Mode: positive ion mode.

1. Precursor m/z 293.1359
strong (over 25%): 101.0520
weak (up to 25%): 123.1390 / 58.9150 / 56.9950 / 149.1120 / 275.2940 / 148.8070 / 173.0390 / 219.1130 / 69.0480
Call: Best ion formula, uncertain: C14H22NaO5+. This ion alone may not settle the call. Much of the strong signal is not assigned to this ion. Eluted at 2.2 min.

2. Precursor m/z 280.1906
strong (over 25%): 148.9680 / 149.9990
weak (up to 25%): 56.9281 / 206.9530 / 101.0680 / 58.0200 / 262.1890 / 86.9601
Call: Best ion formula, uncertain: C16H26NO3+. Much of the strong signal is not assigned to this ion. Eluted at 2.1 min.

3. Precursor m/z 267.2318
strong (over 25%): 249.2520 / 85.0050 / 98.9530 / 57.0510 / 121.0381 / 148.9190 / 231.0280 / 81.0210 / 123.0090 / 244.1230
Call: Best ion formula, uncertain: C17H31O2+. Much of the strong signal is not assigned to this ion. Eluted at 2.3 min.

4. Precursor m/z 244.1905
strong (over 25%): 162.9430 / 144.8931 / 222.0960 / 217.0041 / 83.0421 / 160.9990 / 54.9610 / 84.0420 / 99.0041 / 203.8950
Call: Best ion formula, uncertain: C13H26NO3+. Much of the strong signal is not assigned to this ion. Eluted at 2.2 min.

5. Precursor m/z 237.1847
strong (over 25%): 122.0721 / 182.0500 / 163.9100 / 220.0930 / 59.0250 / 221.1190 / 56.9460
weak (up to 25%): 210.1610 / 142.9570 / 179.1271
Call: Best ion formula, uncertain: C15H25O2+. Much of the strong signal is not assigned to this ion. Eluted at 2.3 min.

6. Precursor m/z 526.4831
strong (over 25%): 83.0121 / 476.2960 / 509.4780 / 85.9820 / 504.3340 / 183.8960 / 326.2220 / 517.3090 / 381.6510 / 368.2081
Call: Best ion formula, uncertain: C32H64NO4+. Much of the strong signal is not assigned to this ion. Eluted at 2.2 min.

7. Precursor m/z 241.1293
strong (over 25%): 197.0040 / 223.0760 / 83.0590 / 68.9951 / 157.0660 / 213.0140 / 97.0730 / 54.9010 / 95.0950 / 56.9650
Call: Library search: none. Formula: undetermined. Eluted at 2.3 min.

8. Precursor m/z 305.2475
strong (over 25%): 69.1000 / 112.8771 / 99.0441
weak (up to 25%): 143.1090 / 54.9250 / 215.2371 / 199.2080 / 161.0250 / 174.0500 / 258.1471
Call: Best ion formula, uncertain: C20H33O2+. Much of the strong signal is not assigned to this ion. Eluted at 2.2 min.

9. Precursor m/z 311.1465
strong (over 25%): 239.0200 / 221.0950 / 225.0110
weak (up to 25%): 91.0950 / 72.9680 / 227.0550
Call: Best ion formula, uncertain: C14H24NaO6+. This ion alone may not settle the call. Much of the strong signal is not assigned to this ion. Eluted at 2.3 min.

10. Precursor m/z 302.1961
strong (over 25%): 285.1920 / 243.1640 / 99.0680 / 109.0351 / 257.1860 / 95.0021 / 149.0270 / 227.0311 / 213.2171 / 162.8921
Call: Best ion formula, uncertain: C15H28NO5+. Much of the strong signal is not assigned to this ion. Eluted at 2.1 min.

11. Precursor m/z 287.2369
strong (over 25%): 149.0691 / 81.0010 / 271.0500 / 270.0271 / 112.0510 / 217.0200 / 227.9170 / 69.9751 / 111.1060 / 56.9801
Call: Best ion formula, uncertain: C20H31O+. Much of the strong signal is not assigned to this ion. Eluted at 2.2 min.

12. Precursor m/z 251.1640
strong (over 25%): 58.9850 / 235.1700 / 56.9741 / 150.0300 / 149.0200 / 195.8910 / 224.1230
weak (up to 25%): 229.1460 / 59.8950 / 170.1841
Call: Best ion formula, uncertain: C15H23O3+. Much of the strong signal is not assigned to this ion. Eluted at 2.2 min.

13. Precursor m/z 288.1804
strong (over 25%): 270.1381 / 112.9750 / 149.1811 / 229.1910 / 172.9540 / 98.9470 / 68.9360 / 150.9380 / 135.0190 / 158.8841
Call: Best ion formula, uncertain: C14H26NO5+. This scan alone may not settle the call. Much of the strong signal is not assigned to this ion. Eluted at 2.2 min.

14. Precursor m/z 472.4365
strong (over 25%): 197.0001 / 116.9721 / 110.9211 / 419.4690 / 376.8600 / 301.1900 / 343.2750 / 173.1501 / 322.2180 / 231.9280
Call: Best ion formula, uncertain: C28H58NO4+. Much of the strong signal is not assigned to this ion. Eluted at 2.2 min.

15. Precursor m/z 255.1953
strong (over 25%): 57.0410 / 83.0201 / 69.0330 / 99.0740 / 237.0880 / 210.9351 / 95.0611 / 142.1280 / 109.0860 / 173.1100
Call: Best ion formula, uncertain: C15H27O3+. Much of the strong signal is not assigned to this ion. Eluted at 2.2 min.

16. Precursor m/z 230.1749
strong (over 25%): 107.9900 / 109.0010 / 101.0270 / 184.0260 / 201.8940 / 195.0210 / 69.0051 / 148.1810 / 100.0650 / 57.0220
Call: Best ion formula, uncertain: C12H24NO3+. Eluted at 2.3 min.

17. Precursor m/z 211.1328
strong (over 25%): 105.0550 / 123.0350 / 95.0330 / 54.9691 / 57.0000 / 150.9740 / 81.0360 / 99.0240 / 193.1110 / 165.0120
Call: The ion is C12H19O3+. Eluted at 2.1 min.

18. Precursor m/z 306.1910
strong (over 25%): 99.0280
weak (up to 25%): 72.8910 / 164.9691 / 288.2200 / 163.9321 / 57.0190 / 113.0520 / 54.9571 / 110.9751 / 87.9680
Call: Best ion formula, uncertain: C14H28NO6+. This scan alone may not settle the call. Eluted at 2.2 min.

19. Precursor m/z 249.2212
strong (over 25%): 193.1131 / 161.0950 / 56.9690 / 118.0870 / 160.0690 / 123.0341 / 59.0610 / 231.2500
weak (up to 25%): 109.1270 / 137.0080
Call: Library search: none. Formula: undetermined. Eluted at 2.1 min.

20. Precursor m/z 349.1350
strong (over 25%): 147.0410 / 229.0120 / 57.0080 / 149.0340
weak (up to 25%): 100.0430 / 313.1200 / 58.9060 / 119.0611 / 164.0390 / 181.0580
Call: Best ion formula, uncertain: C22H22O2P+. This scan alone may not settle the call. Much of the strong signal is not assigned to this ion. Eluted at 2.1 min.

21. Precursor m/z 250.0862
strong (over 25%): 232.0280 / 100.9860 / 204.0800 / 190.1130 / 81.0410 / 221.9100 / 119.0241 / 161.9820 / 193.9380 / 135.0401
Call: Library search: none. Formula: undetermined. Precursor loses CH2O2 to 204.0800. Eluted at 2.3 min.

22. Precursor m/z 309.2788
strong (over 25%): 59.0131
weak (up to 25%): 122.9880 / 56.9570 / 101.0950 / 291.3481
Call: Best ion formula, uncertain: C20H37O2+. Eluted at 2.2 min.
Peaks:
- 101.0950 = C6H13O+
- 59.0131 = C2H3O2+
Possible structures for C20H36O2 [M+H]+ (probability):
- Sclareol, C=CC(C)(O)CCC1C(C)(O)CCC2C(C)(C)CCCC21C 0.12
- Octadeca-3,13-dienyl acetate, CCCCC=CCCCCCCCCC=CCCOC(C)=O 0.04
- not listed 0.84

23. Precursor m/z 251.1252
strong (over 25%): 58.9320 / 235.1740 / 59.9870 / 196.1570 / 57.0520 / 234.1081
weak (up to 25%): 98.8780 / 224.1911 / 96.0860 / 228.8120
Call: Best ion formula, uncertain: C12H20NaO4+. This ion alone may not settle the call. Much of the strong signal is not assigned to this ion. Eluted at 2.1 min.

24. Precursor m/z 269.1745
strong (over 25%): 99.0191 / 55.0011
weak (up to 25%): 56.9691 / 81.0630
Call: The ion is C15H25O4+. This scan alone may not settle the call. Much of the strong signal is not assigned to this ion. Eluted at 2.1 min.

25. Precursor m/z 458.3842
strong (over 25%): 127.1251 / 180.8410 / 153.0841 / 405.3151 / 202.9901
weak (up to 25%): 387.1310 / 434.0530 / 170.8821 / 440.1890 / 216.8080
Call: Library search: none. Formula: undetermined. Eluted at 2.2 min.

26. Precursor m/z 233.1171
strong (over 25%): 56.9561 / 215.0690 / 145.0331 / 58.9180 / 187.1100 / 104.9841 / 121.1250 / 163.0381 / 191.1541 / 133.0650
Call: Best ion formula, uncertain: C14H17O3+. Much of the strong signal is not assigned to this ion. Eluted at 2.1 min.

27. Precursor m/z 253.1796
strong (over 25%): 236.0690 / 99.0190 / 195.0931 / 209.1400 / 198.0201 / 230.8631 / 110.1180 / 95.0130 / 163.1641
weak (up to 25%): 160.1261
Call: Best ion formula, uncertain: C15H25O3+. This ion alone may not settle the call. Much of the strong signal is not assigned to this ion. Eluted at 2.1 min.

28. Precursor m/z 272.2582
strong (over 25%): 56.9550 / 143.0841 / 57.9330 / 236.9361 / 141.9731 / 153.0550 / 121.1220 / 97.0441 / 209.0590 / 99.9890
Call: Best ion formula, uncertain: C16H34NO2+. Much of the strong signal is not assigned to this ion. Eluted at 2.1 min.

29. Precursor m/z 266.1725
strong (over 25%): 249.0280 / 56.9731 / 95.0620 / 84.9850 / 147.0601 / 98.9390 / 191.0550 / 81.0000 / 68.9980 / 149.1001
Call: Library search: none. Formula: undetermined. Eluted at 2.2 min.

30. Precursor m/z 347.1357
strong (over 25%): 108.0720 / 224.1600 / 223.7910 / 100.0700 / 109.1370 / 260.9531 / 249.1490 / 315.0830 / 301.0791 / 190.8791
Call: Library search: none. Formula: undetermined. Eluted at 2.1 min.

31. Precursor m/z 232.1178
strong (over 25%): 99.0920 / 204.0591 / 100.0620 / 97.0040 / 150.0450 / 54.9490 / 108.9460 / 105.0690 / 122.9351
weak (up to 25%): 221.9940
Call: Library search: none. Formula: undetermined. Eluted at 2.1 min.

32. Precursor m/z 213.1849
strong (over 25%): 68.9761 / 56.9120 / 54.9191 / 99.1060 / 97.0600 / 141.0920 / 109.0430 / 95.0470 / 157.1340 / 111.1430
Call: Best ion formula, uncertain: C13H25O2+. Much of the strong signal is not assigned to this ion. Eluted at 2.1 min.

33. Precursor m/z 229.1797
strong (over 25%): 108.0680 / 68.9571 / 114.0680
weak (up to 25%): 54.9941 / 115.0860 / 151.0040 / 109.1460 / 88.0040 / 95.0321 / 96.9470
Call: Best ion formula, uncertain: C13H25O3+. This scan alone may not settle the call. Eluted at 2.2 min.

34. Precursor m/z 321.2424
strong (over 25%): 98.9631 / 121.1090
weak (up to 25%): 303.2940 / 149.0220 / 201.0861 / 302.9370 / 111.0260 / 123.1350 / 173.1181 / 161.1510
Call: Best ion formula, uncertain: C20H33O3+. Much of the strong signal is not assigned to this ion. Eluted at 2.2 min.

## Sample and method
Sample origin: Homo sapiens
Mass spectrometer: Orbitrap Eclipse
Study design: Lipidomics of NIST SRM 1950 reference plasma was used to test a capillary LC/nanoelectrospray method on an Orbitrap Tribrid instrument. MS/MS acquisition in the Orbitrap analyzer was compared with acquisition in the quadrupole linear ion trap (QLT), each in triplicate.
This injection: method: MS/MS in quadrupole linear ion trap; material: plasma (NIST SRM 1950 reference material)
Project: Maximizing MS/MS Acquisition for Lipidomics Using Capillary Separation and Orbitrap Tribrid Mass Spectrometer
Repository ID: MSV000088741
